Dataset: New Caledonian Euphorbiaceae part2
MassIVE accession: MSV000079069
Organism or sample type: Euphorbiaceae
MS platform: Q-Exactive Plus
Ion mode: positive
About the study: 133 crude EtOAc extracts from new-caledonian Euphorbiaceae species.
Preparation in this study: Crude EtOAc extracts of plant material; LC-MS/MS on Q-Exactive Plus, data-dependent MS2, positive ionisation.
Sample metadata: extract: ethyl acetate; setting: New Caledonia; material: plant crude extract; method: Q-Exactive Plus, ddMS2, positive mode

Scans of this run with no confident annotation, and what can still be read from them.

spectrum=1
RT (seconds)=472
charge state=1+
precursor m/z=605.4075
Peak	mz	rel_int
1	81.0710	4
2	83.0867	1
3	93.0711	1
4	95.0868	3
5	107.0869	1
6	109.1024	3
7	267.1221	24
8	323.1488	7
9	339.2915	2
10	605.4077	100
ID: Small ions: 109.1024 C8H13+, 83.0867 C6H11+, 81.0710 C6H9+. Formula: undetermined. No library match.

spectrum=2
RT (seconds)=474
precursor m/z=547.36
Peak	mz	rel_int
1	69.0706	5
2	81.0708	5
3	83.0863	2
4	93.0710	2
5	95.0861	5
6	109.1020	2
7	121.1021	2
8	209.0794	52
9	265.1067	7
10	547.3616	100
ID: Small ions: 95.0861 C7H11+, 81.0708 C6H9+, 69.0706 C5H9+. Formula: undetermined. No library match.

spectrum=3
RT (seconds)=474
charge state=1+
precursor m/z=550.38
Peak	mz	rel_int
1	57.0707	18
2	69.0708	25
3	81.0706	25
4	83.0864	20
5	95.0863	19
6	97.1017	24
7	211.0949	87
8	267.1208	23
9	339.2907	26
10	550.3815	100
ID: Ion formula probably C30H54NaO7+.

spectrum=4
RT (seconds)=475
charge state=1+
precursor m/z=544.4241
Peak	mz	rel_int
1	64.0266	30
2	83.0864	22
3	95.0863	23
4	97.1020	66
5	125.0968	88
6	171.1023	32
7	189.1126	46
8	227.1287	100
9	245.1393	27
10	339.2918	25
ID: Small ions: 171.1023 C9H15O3+, 125.0968 C8H13O+, 97.1020 C7H13+, 95.0863 C7H11+, 83.0864 C6H11+. Formula: undetermined. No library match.

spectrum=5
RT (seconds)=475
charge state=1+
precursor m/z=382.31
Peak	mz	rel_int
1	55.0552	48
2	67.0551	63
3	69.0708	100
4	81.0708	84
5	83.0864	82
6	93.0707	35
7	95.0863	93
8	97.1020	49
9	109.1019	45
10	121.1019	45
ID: Small ions: 95.0863 C7H11+, 83.0864 C6H11+, 81.0708 C6H9+, 69.0708 C5H9+, 67.0551 C5H7+. Formula: undetermined. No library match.

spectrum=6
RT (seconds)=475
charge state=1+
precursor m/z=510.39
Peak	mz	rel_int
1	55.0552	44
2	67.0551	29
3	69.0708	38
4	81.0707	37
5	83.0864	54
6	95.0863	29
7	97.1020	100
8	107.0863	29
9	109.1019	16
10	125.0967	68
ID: Small ions: 125.0967 C8H13O+, 97.1020 C7H13+, 83.0864 C6H11+, 69.0708 C5H9+, 55.0552 C4H7+. Formula: undetermined. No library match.

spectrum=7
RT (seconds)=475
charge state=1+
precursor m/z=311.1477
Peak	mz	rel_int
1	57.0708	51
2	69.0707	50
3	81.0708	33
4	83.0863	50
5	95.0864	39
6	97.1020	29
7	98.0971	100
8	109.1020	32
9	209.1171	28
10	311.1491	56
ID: Small ions: 98.0971 C6H12N+, 95.0864 C7H11+, 83.0863 C6H11+, 69.0707 C5H9+, 57.0708 C4H9+. Formula: undetermined. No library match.

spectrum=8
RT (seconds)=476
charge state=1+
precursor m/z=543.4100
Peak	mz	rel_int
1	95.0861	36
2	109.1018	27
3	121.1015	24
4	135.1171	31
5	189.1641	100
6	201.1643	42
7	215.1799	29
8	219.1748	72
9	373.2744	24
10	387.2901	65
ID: Small ions: 109.1018 C8H13+, 95.0861 C7H11+. Formula: undetermined. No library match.

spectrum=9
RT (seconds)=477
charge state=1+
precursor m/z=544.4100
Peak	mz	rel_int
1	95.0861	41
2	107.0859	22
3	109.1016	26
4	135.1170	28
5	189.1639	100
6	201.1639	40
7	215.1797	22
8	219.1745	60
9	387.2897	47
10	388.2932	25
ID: Small ions: 109.1016 C8H13+, 107.0859 C8H11+, 95.0861 C7H11+. Formula: undetermined. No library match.

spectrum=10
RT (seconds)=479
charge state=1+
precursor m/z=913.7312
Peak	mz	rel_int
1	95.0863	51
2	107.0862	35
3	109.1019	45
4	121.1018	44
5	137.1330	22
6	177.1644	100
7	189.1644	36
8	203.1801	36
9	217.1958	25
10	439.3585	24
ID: Small ions: 137.1330 C10H17+, 109.1019 C8H13+, 107.0862 C8H11+, 95.0863 C7H11+. Formula: undetermined. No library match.

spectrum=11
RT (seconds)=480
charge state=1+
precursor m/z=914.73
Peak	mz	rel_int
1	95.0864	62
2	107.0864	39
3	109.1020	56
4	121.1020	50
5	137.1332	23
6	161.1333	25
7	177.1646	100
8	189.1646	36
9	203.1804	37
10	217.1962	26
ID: Composition C60H97O6+; not identified further. What was isolated is the M+1 isotope of that ion. Confidence 0.95.

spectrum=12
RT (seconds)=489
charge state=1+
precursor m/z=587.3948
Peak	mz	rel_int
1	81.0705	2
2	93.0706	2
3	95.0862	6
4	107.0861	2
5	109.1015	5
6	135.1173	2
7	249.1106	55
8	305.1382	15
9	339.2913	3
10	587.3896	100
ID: Small ions: 109.1015 C8H13+, 95.0862 C7H11+. Formula: undetermined. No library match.

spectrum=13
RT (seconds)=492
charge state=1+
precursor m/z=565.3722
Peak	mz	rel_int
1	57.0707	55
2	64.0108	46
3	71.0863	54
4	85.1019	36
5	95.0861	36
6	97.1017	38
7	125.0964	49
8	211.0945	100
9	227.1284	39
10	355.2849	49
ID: Small ions: 97.1017 C7H13+, 95.0861 C7H11+, 85.1019 C6H13+, 71.0863 C5H11+, 57.0707 C4H9+. Formula: undetermined. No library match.

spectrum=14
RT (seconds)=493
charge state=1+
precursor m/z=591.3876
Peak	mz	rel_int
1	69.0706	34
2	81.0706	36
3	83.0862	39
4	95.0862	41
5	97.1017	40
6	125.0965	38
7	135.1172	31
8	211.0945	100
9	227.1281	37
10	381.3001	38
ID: Small ions: 125.0965 C8H13O+, 97.1017 C7H13+, 95.0862 C7H11+, 83.0862 C6H11+, 81.0706 C6H9+. Formula: undetermined. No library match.

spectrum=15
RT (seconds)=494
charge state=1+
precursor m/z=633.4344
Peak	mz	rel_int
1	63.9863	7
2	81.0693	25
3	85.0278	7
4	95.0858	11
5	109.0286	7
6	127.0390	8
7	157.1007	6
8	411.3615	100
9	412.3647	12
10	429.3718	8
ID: Small ions: 157.1007 C12H13+, 95.0858 C7H11+, 85.0278 C4H5O2+, 81.0693 C6H9+. Formula: undetermined. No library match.

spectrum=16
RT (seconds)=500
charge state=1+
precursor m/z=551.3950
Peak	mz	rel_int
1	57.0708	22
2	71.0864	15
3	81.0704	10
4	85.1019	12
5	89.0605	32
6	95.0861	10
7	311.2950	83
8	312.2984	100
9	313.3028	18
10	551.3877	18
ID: Small ions: 89.0605 C4H9O2+, 85.1019 C6H13+, 81.0704 C6H9+, 71.0864 C5H11+, 57.0708 C4H9+. Often a marker: 89.0605 (polyethylene glycol unit); isomers are possible. Formula: undetermined. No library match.

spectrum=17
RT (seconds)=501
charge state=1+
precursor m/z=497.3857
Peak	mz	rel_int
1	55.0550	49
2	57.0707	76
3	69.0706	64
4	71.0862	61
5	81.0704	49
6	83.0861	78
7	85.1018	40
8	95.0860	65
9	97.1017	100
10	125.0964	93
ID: Small ions: 97.1017 C7H13+, 95.0860 C7H11+, 83.0861 C6H11+, 69.0706 C5H9+, 57.0707 C4H9+. Formula: undetermined. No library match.

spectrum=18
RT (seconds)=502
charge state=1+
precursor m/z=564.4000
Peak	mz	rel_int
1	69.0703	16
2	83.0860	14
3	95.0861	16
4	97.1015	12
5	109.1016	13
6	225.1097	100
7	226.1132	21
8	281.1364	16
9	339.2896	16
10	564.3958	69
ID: Small ions: 109.1016 C8H13+, 97.1015 C7H13+, 95.0861 C7H11+, 83.0860 C6H11+, 69.0703 C5H9+. Formula: undetermined. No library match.

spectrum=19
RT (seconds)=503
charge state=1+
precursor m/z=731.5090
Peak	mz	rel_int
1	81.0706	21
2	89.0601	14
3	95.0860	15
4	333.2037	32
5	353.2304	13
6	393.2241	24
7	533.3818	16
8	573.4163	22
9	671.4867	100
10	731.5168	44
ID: Small ions: 95.0860 C7H11+, 89.0601 C4H9O2+, 81.0706 C6H9+. Formula: undetermined. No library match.

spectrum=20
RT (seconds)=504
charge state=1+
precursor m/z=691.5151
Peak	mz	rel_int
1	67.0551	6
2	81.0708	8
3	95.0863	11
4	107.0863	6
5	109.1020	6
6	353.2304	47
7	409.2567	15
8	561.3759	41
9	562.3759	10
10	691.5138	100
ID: Small ions: 109.1020 C8H13+, 107.0863 C8H11+, 95.0863 C7H11+, 81.0708 C6H9+, 67.0551 C5H7+. Formula: undetermined. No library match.

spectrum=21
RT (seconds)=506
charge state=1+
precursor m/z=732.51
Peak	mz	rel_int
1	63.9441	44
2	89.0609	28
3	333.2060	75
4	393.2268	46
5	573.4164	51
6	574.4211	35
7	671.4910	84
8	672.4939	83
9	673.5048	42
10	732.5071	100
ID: Small ions: 89.0609 C4H9O2+. Often a marker: 89.0609 (polyethylene glycol unit); isomers are possible. Formula: undetermined. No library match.

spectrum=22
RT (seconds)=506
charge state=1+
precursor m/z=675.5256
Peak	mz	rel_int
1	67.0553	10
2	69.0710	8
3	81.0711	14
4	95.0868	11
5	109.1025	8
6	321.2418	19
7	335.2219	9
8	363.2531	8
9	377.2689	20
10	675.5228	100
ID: Small ions: 67.0553 C5H7+. Formula: undetermined. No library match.

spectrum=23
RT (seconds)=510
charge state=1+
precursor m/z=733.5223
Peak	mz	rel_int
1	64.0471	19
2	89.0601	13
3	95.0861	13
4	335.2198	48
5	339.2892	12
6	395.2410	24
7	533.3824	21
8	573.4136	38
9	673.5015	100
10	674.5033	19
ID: Small ions: 95.0861 C7H11+, 89.0601 C4H9O2+. Formula: undetermined. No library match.

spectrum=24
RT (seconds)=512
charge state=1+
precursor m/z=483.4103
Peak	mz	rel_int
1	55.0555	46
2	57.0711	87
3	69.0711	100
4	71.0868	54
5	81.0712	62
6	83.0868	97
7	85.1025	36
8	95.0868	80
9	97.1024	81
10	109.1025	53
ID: Formula: undetermined. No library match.

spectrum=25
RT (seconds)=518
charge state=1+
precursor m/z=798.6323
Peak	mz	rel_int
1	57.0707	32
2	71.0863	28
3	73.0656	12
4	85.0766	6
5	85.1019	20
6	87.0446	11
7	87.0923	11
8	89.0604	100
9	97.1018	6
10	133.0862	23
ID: Small ions: 89.0604 C4H9O2+, 85.1019 C6H13+, 73.0656 C4H9O+, 71.0863 C5H11+, 57.0707 C4H9+. Often a marker: 89.0604 (polyethylene glycol unit); isomers are possible. Formula: undetermined. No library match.

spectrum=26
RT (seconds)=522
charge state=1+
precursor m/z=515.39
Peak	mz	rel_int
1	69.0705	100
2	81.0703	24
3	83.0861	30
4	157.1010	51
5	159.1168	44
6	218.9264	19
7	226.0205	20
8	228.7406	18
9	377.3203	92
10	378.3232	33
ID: Small ions: 159.1168 C12H15+, 157.1010 C12H13+, 83.0861 C6H11+, 81.0703 C6H9+, 69.0705 C5H9+. Formula: undetermined. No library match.

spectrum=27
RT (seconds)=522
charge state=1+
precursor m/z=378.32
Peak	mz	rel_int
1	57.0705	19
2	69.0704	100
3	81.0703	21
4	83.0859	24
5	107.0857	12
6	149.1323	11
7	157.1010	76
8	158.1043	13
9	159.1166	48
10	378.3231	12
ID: Small ions: 159.1166 C12H15+, 157.1010 C12H13+, 83.0859 C6H11+, 81.0703 C6H9+, 69.0704 C5H9+. Formula: undetermined. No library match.

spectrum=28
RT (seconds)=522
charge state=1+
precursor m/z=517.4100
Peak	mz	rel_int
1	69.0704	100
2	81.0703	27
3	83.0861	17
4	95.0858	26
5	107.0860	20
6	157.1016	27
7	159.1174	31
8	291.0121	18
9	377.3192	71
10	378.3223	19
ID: Small ions: 159.1174 C12H15+, 157.1016 C12H13+, 95.0858 C7H11+, 81.0703 C6H9+, 69.0704 C5H9+. Formula: undetermined. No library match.

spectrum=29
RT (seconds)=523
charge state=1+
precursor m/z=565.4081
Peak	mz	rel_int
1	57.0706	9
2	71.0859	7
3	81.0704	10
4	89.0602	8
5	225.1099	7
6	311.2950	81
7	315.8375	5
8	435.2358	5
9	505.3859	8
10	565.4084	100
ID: Small ions: 89.0602 C4H9O2+, 81.0704 C6H9+, 71.0859 C5H11+, 57.0706 C4H9+. Formula: undetermined. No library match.

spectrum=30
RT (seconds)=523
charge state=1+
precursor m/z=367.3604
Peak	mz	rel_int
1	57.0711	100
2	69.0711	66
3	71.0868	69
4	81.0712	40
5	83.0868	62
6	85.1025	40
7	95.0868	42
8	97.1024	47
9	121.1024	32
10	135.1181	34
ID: Formula: undetermined. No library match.

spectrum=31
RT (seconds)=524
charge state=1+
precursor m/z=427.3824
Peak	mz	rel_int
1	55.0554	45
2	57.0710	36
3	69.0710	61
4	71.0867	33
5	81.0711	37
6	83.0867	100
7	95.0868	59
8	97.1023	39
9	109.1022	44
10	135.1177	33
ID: Small ions: 109.1022 C8H13+, 97.1023 C7H13+. Formula: undetermined. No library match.

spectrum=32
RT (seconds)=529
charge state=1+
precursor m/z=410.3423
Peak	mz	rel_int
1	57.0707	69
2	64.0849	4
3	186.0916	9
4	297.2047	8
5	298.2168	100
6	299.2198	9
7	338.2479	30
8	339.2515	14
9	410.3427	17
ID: Small ions: 57.0707 C4H9+. Formula: undetermined. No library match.

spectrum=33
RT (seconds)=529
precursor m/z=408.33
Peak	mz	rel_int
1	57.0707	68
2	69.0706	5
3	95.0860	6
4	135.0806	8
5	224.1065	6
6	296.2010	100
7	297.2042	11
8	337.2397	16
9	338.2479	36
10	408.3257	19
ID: Small ions: 95.0860 C7H11+, 69.0706 C5H9+, 57.0707 C4H9+. Formula: undetermined. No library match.

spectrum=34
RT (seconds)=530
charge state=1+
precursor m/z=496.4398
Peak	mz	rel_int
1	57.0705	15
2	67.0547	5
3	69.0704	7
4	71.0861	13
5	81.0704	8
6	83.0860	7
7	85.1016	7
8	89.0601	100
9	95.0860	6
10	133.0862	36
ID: Small ions: 89.0601 C4H9O2+, 85.1016 C6H13+, 81.0704 C6H9+, 71.0861 C5H11+, 57.0705 C4H9+. Often a marker: 89.0601 (polyethylene glycol unit); isomers are possible. Formula: undetermined. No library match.
